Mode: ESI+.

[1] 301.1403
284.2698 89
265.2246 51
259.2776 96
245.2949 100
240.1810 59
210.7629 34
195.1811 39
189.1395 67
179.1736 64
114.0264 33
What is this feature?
Tentative composition C16H22NaO4+. A better scan would help confirm this. Some main peaks are unassigned, so the spectrum may be mixed. Observed at 29.7 min.

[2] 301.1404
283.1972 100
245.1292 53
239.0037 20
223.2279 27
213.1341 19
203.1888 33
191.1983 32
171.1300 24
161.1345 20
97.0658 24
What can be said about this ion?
Tentative composition C16H22NaO4+. A better scan would help confirm this. Some main peaks are unassigned, so the spectrum may be mixed. Observed at 29.8 min.

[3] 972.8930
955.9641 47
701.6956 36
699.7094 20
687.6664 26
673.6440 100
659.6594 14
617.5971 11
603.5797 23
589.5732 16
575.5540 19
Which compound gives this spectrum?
Tentative composition C62H118NO6+. Observed at 29.7 min.

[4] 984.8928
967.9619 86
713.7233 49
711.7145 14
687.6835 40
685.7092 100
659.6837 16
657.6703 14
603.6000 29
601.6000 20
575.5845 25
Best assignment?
The ion is C63H118NO6+. Observed at 29.5 min.

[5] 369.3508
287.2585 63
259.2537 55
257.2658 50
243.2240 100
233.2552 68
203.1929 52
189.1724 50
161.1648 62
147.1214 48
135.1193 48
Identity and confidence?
The ion is C27H45+. A better scan would help confirm this. Some main peaks are unassigned, so the spectrum may be mixed. Observed at 29.8 min.

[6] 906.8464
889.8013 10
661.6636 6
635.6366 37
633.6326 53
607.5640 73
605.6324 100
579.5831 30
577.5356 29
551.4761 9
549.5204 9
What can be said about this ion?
The ion is C57H112NO6+. Observed at 29.6 min.

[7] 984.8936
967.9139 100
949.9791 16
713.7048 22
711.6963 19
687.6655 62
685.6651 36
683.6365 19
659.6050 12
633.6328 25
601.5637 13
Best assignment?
Tentative composition C63H118NO6+. Observed at 29.7 min.

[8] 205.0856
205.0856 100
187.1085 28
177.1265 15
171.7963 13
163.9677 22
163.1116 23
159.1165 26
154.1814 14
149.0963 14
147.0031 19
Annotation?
Tentative composition C12H13O3+. A better scan would help confirm this. Observed at 29.8 min.

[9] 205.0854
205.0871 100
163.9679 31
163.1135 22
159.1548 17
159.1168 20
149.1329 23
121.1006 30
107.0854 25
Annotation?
Tentative composition C12H13O3+. A better scan would help confirm this. Observed at 29.5 min.

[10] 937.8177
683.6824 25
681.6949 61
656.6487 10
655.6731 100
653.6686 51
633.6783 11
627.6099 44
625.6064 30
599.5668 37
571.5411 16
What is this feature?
The ion is C59H110NaO6+. A better scan would help confirm this. Observed at 29.5 min.

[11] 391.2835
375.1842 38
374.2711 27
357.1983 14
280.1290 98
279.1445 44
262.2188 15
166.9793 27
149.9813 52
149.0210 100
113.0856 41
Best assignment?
Tentative composition C24H39O4+. Some main peaks are unassigned, so the spectrum may be mixed. Observed at 29.9 min.

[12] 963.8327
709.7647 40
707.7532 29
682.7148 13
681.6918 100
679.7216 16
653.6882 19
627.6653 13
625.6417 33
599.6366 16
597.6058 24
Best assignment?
Tentative composition C61H112NaO6+. A better scan would help confirm this. Observed at 29.5 min.

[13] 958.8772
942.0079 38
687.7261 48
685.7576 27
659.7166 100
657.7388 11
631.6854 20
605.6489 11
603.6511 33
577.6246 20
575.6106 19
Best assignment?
Tentative composition C61H116NO6+. Observed at 29.4 min.

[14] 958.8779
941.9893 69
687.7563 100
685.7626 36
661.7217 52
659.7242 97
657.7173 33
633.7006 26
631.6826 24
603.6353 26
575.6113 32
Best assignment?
Tentative composition C61H116NO6+. Observed at 29.6 min.

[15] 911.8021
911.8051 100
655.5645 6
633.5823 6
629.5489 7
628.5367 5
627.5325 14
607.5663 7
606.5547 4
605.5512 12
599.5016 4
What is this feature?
C57H108NaO6+; most likely C57H108O6 as [M+Na]+. No structure assigned. Likely class: Glycerolipids. Observed at 29.5 min.
Peaks:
- 911.8051 C57H108NaO6+ precursor
- 655.5645 C41H76NaO4+
- 633.5823 C41H77O4+
- 627.5325 C39H72NaO4+
- 607.5663 C39H75O4+
- 605.5512 C39H73O4+
- 599.5016 C37H68NaO4+

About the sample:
Sample origin: Homo sapiens
MS platform: LTQ Orbitrap Velos
Method: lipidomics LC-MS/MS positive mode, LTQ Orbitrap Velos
Extract: chloroform/methanol lipid phase (MPLEx)
Treatment: mock infection (no virus)
Time: 72 h
Material: hepatocarcinoma cell line cells
Title: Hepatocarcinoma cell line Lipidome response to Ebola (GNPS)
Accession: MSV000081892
